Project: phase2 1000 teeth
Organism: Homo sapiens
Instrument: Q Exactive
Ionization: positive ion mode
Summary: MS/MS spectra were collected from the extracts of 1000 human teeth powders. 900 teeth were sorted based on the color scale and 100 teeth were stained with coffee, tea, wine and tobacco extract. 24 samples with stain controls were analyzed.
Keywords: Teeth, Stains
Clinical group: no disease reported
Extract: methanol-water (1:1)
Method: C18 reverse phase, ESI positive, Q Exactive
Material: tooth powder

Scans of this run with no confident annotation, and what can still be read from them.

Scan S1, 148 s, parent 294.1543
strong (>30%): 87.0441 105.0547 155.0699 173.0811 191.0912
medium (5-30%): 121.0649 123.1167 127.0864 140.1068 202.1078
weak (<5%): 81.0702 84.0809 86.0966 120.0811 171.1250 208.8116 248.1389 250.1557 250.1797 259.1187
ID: [M+NH4]+ of C12H20O7; best candidate, uncertain: 3R-[3R-(3R-Hydroxybutyryloxy)-butyryloxy)buteric acid, CC(O)CC(=O)OC(C)CC(=O)OC(C)CC(=O)O. Likely class: Carboxylic acids and derivatives.
Annotated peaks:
  259.1187 C12H19O6+ (loss of H2O + NH3)
  202.1078 C9H16NO4+ (loss of C3H8O3)
  191.0912 C8H15O5+
  173.0811 C8H13O4+
  155.0699 C8H11O3+
  123.1167 C9H15+
  121.0649 C8H9O+
  105.0547 C4H9O3+
  87.0441 C4H7O2+
Possible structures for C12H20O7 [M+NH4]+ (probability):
  3R-[3R-(3R-Hydroxybutyryloxy)-butyryloxy)buteric acid, CC(O)CC(=O)OC(C)CC(=O)OC(C)CC(=O)O (67%)
  none of these (33%)

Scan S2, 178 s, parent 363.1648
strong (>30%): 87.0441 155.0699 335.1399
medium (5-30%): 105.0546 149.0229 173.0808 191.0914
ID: Fragments with one fitting formula: 105.0546 C4H9O3+, 87.0441 C4H7O2+. No formula scored well. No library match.

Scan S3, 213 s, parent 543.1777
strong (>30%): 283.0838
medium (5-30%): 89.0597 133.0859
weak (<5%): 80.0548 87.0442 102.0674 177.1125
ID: Fragments with one fitting formula: 133.0859 C6H13O3+, 89.0597 C4H9O2+. No formula scored well. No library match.

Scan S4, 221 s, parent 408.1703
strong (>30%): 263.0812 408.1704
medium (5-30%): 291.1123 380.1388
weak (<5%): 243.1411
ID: Ion C26H22N3O2+, likely [M+H]+ of C26H21N3O2; structure open.
Annotated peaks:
  408.1704 C26H22N3O2+ (precursor)
  380.1388 C24H18N3O2+ (loss of C2H4)
  291.1123 C18H15N2O2+
  263.0812 C16H11N2O2+
Possible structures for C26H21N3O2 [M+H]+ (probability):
  CC1N=C(c2cccc(Oc3ccc4cccc(O)c4n3)c2)N2Cc3ccccc3C12 (17%)
  CC(C)c1ccc(C=Nn2c(-c3cc4ccccc4o3)nc3ccccc3c2=O)cc1 (6%)
  Cc1c(-c2ccc3c(c2)C(=Cc2c[nH]c4ccccc24)C(=O)C3)cnc2c1NCCO2 (5%)
  none of these (72%)

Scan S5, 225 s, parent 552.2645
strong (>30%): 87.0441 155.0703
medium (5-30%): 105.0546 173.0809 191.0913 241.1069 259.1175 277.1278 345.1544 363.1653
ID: [M+NH4]+ of C24H38O13, probably CC(O)CC(=O)OC(C)CC(=O)OC(C)CC(=O)OC(C)CC(=O)OC(C)CC(=O)OC(C)CC(=O)O.
Annotated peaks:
  363.1653 C16H27O9+
  345.1544 C16H25O8+
  277.1278 C12H21O7+
  259.1175 C12H19O6+
  241.1069 C12H17O5+
  191.0913 C8H15O5+
  173.0809 C8H13O4+
  155.0703 C8H11O3+
  105.0546 C4H9O3+
  87.0441 C4H7O2+
Possible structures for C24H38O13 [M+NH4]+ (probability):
  CC(O)CC(=O)OC(C)CC(=O)OC(C)CC(=O)OC(C)CC(=O)OC(C)CC(=O)OC(C)CC(=O)O (76%)
  none of these (24%)

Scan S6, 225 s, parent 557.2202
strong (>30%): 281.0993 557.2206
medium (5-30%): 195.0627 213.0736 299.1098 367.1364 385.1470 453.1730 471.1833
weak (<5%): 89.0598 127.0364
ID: [M+Na]+ of C24H38O13, probably CC(O)CC(=O)OC(C)CC(=O)OC(C)CC(=O)OC(C)CC(=O)OC(C)CC(=O)OC(C)CC(=O)O. Likely class: Carboxylic acids and derivatives.
Annotated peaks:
  557.2206 C24H38NaO13+ (precursor)
  471.1833 C20H32NaO11+ (loss of C4H6O2)
  453.1730 C20H30NaO10+
  385.1470 C16H26NaO9+
  367.1364 C16H24NaO8+
  299.1098 C12H20NaO7+
  281.0993 C12H18NaO6+
  213.0736 C8H14NaO5+
  195.0627 C8H12NaO4+
Possible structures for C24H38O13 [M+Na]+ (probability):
  CC(O)CC(=O)OC(C)CC(=O)OC(C)CC(=O)OC(C)CC(=O)OC(C)CC(=O)OC(C)CC(=O)O (79%)
  none of these (21%)

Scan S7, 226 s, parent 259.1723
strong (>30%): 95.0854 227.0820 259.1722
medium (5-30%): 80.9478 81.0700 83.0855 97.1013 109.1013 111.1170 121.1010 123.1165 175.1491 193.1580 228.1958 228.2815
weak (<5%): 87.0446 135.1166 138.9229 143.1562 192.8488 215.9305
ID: Composition C14H27O2S+; not identified further. This scan alone may not settle the call.
Annotated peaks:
  259.1722 C14H27O2S+ (precursor)
  193.1580 C13H21O+ (loss of CH6OS)
  175.1491 C13H19+ (loss of CH8O2S)
  135.1166 C10H15+
  123.1165 C9H15+
  121.1010 C9H13+
  111.1170 C8H15+
  109.1013 C8H13+
  97.1013 C7H13+
  95.0854 C7H11+
  87.0446 C4H7O2+
  83.0855 C6H11+
  81.0700 C6H9+

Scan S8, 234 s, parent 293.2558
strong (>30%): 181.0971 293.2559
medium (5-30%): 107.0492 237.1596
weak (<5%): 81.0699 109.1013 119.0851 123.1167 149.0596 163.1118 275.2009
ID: Composition C16H34N2NaO+; not identified further. Another ion of the same compound would help confirm this.
